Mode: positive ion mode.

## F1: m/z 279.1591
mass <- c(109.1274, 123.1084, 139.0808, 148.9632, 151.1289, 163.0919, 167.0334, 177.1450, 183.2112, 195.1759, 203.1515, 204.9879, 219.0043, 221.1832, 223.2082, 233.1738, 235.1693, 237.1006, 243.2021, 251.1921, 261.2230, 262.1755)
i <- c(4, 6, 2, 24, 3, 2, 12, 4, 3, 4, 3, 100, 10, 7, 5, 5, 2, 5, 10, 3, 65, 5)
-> The ion is C16H23O4+. This scan alone may not settle the call. Much of the strong signal is not assigned to this ion. Eluted at 4829 s.

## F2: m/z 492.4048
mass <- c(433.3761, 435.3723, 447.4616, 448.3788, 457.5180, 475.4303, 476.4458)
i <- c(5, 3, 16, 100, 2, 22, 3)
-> Candidate ion formulas, none certain: C30H54NO4+ (score 0.35, explains 34%). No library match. Eluted at 4842 s.

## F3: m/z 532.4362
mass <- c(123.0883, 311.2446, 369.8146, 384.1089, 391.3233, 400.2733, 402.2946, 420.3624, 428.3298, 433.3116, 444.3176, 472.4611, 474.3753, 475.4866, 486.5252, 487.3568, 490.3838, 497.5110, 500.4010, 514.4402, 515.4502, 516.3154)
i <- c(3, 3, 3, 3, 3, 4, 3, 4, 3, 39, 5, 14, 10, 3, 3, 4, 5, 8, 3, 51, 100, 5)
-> Best ion formula, uncertain: C33H58NO4+. This scan alone may not settle the call. Much of the strong signal is not assigned to this ion. Eluted at 4866 s.

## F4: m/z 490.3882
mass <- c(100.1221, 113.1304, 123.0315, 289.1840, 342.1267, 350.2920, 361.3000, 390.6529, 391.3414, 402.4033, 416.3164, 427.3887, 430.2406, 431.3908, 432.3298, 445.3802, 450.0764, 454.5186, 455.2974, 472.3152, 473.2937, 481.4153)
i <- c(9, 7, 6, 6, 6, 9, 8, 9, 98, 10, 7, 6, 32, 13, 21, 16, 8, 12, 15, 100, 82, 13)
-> Best ion formula, uncertain: C30H52NO4+. Eluted at 4869 s.

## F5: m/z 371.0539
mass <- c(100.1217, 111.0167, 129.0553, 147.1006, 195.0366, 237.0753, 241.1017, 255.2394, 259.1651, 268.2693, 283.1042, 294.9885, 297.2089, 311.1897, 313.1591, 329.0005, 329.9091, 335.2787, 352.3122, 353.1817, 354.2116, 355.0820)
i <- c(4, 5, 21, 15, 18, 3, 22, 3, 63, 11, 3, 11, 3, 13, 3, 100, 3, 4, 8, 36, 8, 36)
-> Reads as metal adduct ion. This scan alone may not settle the call. Confidence 0.76. Eluted at 4871 s.

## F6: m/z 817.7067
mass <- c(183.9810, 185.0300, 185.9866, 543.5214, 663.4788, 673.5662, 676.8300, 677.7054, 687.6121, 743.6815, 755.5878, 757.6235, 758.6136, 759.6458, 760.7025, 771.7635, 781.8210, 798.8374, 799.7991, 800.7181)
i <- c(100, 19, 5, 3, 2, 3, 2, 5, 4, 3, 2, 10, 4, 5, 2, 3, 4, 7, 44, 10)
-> Best ion formula, uncertain: C47H96N2O6P+. What was isolated is the M+2 isotope of that ion. Eluted at 4872 s.

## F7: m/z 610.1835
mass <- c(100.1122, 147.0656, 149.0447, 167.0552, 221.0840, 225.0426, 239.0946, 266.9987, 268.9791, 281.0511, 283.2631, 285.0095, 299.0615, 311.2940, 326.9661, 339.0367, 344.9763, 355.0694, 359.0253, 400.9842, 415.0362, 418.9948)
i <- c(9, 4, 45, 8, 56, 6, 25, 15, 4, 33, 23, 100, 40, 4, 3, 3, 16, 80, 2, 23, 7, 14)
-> By mass alone: 149.0447 C5H9O5+, 100.1122 C6H14N+. No confident formula. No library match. Eluted at 4872 s.

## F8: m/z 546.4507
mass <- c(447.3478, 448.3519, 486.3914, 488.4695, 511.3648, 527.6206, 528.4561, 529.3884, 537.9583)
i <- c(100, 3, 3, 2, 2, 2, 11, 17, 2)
assignment <- c("C28H47O4+ (C6H13N lost)", NA, NA, NA, NA, NA, NA, NA, NA)
-> Best ion formula, uncertain: C34H60NO4+. This scan alone may not settle the call. Confidence 0.80. Eluted at 4892 s.

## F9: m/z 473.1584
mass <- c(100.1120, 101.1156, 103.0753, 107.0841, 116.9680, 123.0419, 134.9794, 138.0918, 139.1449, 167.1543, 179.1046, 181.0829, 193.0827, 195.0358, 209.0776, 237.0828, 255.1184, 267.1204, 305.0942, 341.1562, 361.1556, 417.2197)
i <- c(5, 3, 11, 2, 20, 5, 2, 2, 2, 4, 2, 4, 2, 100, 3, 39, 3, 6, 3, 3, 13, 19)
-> By mass alone: 103.0753 C5H11O2+, 100.1120 C6H14N+. No confident formula. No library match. Eluted at 4899 s.

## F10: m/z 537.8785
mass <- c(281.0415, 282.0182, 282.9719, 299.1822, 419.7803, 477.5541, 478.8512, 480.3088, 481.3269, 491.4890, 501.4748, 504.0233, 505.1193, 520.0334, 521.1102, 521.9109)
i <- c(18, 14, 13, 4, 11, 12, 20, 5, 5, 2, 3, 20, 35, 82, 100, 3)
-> Reads as inorganic or metal-containing ion. This scan alone may not settle the call. Confidence 0.78. Eluted at 4905 s.

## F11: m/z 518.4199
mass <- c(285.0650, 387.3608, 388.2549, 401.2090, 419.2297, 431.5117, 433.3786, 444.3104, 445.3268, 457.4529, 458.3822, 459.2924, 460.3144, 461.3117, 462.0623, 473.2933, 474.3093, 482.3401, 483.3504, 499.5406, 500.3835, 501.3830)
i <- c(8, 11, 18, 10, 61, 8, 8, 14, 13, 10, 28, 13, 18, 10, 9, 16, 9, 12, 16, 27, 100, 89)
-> Best ion formula, uncertain: C32H56NO4+. Eluted at 4912 s.

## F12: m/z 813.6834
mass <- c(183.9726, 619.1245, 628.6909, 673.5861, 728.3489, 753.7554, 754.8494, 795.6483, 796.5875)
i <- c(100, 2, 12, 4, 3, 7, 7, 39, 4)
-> Best ion formula, uncertain: C47H94N2O6P+. This scan alone may not settle the call. Much of the strong signal is not assigned to this ion. Eluted at 4915 s.

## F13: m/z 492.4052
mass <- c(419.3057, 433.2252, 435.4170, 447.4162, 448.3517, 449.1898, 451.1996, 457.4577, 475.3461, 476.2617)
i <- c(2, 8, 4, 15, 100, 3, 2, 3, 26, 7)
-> Best ion formula, uncertain: C30H54NO4+. This scan alone may not settle the call. Eluted at 4917 s.

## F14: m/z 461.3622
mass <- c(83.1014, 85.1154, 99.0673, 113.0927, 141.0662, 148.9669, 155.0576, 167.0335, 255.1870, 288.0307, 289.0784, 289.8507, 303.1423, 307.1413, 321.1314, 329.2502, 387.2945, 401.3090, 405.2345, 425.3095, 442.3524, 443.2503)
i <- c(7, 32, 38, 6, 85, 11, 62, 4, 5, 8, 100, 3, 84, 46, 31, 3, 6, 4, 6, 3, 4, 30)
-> The ion is C29H49O4+. This scan alone may not settle the call. Much of the strong signal is not assigned to this ion. Eluted at 4923 s.

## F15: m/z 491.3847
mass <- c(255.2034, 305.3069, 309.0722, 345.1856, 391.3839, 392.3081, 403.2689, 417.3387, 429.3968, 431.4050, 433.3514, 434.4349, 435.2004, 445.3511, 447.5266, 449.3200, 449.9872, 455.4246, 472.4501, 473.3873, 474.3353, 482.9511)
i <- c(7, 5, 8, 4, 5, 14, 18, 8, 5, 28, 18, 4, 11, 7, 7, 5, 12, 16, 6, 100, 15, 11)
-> Best ion formula, uncertain: C29H51N2O4+. This scan alone may not settle the call. Much of the strong signal is not assigned to this ion. Eluted at 4931 s.

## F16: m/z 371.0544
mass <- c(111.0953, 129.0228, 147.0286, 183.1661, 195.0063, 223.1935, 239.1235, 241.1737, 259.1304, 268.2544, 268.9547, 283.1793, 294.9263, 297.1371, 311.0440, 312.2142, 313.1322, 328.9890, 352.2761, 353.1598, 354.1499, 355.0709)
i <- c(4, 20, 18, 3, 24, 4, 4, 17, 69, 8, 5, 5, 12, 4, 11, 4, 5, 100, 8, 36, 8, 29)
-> Reads as metal adduct ion. This scan alone may not settle the call. Confidence 0.74. Eluted at 4932 s.

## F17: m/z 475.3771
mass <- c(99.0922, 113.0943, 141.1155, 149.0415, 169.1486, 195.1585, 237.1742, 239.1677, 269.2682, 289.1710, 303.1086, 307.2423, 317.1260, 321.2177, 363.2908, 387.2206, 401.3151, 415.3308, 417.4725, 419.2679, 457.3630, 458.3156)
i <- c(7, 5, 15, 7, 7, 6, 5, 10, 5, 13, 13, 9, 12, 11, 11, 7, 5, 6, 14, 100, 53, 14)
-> Best ion formula, uncertain: C30H51O4+. Much of the strong signal is not assigned to this ion. Eluted at 4950 s.

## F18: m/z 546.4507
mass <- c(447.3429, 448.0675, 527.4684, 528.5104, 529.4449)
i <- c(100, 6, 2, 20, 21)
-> Best ion formula, uncertain: C34H60NO4+. This scan alone may not settle the call. Eluted at 4953 s.

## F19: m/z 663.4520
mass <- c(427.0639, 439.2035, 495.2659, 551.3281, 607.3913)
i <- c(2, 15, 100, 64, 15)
assignment <- c(NA, "C26H32O4P+", "C30H40O4P+ (C12H24 lost)", "C34H48O4P+ (C8H16 lost)", "C38H56O4P+ (C4H8 lost)")
-> [M+H]+ of C42H63O4P, probably Tris(2,4-di-tert-butylphenyl)phosphate, CC(C)(C)c1ccc(OP(=O)(Oc2ccc(C(C)(C)C)cc2C(C)(C)C)Oc2ccc(C(C)(C)C)cc2C(C)(C)C)c(C(C)(C)C)c1. Class: Organic phosphoric acids and derivatives. Confidence 0.80. Eluted at 4956 s.
Chance of each structure for C42H63O4P [M+H]+: Tris(2,4-di-tert-butylphenyl)phosphate, CC(C)(C)c1ccc(OP(=O)(Oc2ccc(C(C)(C)C)cc2C(C)(C)C)Oc2ccc(C(C)(C)C)cc2C(C)(C)C)c(C(C)(C)C)c1: 0.80; tris(3,5-ditert-butylphenyl) phosphate, CC(C)(C)c1cc(OP(=O)(Oc2cc(C(C)(C)C)cc(C(C)(C)C)c2)Oc2cc(C(C)(C)C)cc(C(C)(C)C)c2)cc(C(C)(C)C)c1: 0.04; other: 0.16

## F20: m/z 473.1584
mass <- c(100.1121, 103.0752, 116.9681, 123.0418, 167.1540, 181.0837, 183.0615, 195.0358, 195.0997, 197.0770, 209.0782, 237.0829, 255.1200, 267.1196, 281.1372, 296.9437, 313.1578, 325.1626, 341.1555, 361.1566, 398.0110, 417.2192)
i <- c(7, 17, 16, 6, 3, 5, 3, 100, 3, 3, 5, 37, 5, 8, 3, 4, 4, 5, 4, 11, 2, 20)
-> By mass alone: 103.0752 C5H11O2+, 100.1121 C6H14N+. No confident formula. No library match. Eluted at 4960 s.

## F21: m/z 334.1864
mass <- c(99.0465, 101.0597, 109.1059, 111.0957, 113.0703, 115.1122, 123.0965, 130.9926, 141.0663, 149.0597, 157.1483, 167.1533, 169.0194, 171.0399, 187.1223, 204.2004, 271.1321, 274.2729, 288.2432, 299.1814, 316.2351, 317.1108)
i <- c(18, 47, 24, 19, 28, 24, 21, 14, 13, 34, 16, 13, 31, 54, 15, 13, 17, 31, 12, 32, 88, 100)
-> By mass alone: 141.0663 C6H9N2O2+, 115.1122 C7H15O+, 113.0703 C5H9N2O+, 101.0597 C5H9O2+. No confident formula. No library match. Eluted at 4970 s.

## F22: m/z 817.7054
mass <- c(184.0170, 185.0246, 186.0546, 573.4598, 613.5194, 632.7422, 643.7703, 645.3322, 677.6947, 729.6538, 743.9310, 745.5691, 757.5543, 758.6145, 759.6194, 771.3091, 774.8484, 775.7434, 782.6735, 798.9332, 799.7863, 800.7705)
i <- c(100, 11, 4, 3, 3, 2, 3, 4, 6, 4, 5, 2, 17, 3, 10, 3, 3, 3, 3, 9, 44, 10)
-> Best ion formula, uncertain: C47H96N2O6P+. What was isolated is the M+2 isotope of that ion. Eluted at 4972 s.

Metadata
Source: Mus musculus
Mass spectrometer: LTQ Orbitrap Velos Pro
Time: 1 days
Treatment: mock inoculation (PBS)
Material: lung
Method: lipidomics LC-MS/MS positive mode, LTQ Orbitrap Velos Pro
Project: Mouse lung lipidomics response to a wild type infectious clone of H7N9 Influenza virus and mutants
